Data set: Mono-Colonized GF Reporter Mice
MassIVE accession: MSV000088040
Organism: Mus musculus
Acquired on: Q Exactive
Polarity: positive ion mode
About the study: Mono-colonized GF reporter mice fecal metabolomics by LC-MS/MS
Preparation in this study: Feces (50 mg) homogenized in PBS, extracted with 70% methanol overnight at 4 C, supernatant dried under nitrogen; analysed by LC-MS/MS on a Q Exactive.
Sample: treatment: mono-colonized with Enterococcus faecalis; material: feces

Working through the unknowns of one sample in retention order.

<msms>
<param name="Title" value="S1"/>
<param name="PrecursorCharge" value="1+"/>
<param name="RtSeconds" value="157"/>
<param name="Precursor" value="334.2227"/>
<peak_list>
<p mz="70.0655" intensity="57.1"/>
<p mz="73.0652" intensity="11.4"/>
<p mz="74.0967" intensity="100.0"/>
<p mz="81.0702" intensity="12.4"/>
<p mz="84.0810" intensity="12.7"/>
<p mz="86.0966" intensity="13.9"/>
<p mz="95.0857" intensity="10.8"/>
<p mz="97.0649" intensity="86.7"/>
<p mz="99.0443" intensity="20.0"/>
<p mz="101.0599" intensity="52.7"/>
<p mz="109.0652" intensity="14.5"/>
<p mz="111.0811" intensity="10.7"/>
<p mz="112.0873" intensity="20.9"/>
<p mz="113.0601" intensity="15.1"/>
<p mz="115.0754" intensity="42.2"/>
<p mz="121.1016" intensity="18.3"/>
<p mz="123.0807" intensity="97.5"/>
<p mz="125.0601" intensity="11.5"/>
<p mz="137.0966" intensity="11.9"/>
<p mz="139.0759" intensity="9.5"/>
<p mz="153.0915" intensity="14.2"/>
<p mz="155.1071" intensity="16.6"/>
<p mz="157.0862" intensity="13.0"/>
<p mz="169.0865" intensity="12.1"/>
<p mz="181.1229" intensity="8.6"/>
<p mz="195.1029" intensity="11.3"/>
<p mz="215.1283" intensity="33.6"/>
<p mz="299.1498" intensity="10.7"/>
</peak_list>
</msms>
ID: Ion formula probably C16H32NO6+. (p = 0.58)

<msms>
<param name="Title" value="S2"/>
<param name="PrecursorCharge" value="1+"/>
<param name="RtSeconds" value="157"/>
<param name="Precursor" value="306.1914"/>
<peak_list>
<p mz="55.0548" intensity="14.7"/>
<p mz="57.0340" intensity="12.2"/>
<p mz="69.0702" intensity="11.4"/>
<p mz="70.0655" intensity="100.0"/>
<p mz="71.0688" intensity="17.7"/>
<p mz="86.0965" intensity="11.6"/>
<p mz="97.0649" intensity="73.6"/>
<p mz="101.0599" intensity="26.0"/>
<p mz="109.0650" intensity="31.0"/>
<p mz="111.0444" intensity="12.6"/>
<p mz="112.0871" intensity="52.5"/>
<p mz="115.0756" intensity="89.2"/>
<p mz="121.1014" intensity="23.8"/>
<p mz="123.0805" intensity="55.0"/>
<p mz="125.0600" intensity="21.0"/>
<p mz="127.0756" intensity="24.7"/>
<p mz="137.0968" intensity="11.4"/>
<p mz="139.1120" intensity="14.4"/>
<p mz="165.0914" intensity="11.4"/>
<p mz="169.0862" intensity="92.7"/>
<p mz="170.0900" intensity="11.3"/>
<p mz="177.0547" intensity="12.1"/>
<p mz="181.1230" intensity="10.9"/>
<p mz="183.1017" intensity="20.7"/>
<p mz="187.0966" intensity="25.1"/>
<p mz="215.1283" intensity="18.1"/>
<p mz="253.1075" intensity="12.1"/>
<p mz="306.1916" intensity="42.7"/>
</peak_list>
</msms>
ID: Mass differences fit C3H9NO2 to 215.1283. Ion formula probably C14H28NO6+. Another ion of the same compound would help confirm this. (p = 0.69)

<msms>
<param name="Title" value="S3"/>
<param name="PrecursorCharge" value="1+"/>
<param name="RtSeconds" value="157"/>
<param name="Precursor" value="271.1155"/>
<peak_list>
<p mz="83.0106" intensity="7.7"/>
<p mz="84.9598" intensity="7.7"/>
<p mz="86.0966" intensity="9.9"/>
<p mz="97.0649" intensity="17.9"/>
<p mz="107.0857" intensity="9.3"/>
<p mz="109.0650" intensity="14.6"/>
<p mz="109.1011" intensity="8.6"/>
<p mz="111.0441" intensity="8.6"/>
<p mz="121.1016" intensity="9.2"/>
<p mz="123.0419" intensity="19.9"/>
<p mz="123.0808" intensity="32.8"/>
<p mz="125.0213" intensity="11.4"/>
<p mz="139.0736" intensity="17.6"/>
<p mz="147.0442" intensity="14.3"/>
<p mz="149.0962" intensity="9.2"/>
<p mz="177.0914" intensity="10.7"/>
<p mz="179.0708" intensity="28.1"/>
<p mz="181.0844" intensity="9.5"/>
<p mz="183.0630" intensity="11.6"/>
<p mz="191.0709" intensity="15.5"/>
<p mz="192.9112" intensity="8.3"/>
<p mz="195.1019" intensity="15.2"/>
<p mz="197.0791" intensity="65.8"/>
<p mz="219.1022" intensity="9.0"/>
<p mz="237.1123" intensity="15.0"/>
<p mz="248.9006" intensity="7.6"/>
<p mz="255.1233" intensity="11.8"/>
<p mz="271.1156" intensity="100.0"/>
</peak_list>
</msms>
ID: Mass differences fit C5H8O4 to 139.0736. By mass alone: 121.1016 C9H13+, 109.1011 C8H13+, 109.0650 C7H9O+, 107.0857 C8H11+, 97.0649 C6H9O+, 86.0966 C5H12N+. No confident formula. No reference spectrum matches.

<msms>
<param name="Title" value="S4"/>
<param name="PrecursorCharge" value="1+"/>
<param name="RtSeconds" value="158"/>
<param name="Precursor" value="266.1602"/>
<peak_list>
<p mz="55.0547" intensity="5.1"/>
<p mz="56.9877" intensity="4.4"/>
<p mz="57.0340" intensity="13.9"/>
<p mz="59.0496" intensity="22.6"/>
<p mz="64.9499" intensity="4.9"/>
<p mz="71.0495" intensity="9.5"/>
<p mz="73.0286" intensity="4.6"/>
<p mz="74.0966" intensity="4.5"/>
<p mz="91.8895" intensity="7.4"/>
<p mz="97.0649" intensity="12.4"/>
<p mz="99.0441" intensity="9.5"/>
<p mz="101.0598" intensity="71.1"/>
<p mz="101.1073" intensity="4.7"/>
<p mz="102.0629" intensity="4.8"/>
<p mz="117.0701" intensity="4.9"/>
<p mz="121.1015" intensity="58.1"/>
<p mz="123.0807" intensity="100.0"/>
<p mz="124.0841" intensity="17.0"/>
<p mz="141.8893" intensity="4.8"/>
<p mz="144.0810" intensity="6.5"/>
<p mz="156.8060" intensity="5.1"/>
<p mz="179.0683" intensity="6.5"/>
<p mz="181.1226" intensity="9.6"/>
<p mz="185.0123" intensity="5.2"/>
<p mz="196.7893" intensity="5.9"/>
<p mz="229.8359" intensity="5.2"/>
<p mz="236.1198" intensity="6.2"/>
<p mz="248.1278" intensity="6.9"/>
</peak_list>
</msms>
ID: C11H24NO6+; most likely C11H20O6 as [M+NH4]+. No structure assigned. (p = 0.89)

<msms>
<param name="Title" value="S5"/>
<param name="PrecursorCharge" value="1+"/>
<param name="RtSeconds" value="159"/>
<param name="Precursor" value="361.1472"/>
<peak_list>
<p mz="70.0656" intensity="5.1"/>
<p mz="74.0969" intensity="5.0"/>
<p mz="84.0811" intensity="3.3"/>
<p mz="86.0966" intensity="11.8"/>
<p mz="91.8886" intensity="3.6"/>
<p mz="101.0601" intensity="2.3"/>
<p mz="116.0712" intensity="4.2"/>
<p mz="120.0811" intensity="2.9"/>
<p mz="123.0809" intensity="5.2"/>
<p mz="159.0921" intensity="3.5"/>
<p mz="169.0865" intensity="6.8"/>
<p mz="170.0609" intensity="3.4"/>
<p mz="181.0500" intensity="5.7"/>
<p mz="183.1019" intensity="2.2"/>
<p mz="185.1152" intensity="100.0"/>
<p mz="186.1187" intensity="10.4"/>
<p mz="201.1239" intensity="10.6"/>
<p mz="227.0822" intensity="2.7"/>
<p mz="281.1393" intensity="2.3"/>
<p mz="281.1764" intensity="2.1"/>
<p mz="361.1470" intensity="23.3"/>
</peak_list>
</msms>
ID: Mass differences fit C6H8O6 to 185.1152. By mass alone: 123.0809 C8H11O+, 86.0966 C5H12N+, 70.0656 C4H8N+. No confident formula. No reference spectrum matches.

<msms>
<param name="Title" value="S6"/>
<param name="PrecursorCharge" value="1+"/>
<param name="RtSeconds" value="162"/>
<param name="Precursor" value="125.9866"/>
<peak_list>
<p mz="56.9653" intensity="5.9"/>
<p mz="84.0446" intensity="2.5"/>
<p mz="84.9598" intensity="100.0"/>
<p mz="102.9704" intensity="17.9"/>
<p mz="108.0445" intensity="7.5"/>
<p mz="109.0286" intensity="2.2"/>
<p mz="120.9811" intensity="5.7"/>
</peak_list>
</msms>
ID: Probably not a sample metabolite as such: calcium adduct ion, CaC3H4NO2+. (p = 0.65)

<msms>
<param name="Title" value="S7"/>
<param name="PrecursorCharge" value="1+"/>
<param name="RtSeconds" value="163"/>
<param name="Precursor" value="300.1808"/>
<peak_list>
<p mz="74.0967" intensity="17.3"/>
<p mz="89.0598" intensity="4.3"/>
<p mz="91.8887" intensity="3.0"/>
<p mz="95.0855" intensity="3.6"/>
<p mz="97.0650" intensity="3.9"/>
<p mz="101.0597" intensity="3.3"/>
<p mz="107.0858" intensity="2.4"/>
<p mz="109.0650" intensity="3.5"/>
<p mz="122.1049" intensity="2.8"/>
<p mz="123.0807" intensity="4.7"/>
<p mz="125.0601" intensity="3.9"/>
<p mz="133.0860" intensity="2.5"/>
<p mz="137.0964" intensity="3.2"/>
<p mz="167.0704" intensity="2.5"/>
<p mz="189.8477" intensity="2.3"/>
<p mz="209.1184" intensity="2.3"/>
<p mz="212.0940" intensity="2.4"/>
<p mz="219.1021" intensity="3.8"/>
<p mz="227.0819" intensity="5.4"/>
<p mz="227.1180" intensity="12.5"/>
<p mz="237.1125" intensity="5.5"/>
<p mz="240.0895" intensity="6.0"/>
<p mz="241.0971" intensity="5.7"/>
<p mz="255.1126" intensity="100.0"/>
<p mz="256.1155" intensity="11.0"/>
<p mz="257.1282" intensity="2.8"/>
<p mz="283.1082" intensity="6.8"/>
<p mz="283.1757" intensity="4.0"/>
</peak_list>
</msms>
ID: Ion formula C15H26NO5+; adduct and structure open. A better scan would help confirm this.

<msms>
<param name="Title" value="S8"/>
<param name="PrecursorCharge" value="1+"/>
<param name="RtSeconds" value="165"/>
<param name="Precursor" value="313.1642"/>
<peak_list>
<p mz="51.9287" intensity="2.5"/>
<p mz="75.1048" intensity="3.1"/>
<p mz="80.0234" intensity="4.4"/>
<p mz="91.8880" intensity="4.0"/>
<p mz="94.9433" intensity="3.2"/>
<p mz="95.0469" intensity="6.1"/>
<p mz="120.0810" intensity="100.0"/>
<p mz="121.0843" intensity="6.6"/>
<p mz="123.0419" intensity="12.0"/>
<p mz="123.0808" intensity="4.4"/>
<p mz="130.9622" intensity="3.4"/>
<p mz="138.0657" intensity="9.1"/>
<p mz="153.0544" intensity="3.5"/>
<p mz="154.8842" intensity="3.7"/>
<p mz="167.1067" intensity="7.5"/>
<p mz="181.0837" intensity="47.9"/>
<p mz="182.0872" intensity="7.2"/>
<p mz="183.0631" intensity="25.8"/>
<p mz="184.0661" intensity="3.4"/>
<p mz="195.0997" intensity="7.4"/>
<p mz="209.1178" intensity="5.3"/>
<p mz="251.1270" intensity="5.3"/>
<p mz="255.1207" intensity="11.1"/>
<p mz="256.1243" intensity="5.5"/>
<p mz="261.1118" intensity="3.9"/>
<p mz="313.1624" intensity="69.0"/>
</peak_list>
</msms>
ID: By mass alone: 138.0657 C6H8N3O+, 120.0810 C8H10N+. Commonly read as 120.0810 (phenylalanine immonium), though other structures fit. No confident formula. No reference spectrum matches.
